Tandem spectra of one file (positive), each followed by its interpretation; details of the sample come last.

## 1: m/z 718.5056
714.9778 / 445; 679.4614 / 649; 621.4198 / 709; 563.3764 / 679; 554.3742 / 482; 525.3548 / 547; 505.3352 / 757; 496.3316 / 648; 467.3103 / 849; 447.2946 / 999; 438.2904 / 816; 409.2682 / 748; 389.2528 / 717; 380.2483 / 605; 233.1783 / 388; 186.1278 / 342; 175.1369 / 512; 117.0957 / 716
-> Ranked ion formulas (unconfirmed): C38H73NO9P+ 0.26. It comes off at 700 s.

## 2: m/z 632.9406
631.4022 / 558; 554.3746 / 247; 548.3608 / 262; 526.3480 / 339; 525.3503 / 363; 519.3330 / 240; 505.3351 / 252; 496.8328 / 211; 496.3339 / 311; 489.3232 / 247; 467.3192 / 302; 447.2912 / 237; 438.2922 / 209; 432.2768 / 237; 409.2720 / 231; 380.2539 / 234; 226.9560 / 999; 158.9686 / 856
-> Likely inorganic or metal-containing ion. This scan alone may not settle the call. Confidence 0.73. It comes off at 712 s.

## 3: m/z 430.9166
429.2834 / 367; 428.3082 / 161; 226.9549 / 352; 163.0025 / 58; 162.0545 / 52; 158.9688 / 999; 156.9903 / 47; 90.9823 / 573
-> Likely salt cluster ion: C6H6O12Na7+. Confidence 0.84. It comes off at 713 s.

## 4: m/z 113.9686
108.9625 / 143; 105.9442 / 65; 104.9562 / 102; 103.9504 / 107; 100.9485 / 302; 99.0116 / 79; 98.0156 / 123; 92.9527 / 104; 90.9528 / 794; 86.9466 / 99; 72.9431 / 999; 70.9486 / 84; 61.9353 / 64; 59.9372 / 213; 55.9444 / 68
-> Likely inorganic or metal-containing ion. Confidence 0.80. It comes off at 745 s.

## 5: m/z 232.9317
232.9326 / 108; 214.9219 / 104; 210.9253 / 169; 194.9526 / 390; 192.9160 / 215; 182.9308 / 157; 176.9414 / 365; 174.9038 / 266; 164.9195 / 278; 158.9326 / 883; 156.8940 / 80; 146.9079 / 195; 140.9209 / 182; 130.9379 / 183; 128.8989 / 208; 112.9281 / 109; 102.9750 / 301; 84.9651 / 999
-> Likely inorganic or metal-containing ion. Confidence 0.80. It comes off at 748 s.

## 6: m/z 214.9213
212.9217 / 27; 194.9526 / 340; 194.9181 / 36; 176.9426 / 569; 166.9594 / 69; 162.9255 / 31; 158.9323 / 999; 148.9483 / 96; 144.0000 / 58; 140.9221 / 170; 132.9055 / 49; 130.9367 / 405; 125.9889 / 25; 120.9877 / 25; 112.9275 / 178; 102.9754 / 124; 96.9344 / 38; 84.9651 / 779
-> Likely inorganic or metal-containing ion. Confidence 0.80. It comes off at 748 s.

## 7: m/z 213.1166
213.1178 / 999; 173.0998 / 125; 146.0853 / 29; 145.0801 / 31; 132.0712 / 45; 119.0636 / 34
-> Ranked ion formulas (unconfirmed): C9H17N4S+ 0.13. It comes off at 733 s.

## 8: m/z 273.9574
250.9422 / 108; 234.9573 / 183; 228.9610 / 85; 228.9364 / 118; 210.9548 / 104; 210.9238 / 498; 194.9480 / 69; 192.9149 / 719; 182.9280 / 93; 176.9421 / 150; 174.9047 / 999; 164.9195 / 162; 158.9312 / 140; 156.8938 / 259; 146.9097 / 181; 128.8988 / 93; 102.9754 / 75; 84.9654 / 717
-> Likely inorganic or metal-containing ion. Confidence 0.80. It comes off at 750 s.

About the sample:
Organism or sample type: Mus musculus
Instrument: impact
Treatment: Trypanosoma cruzi infection (CL+Luc)
Latitude and longitude as deposited: 32.84 N, 117.26 W
Material: feces
Method: LC-MS C18 positive ESI, maXis Impact
Health: Chagas disease (infected)
Time: day 64 post-infection
Infection phase: post
Extract: 50% methanol
Repository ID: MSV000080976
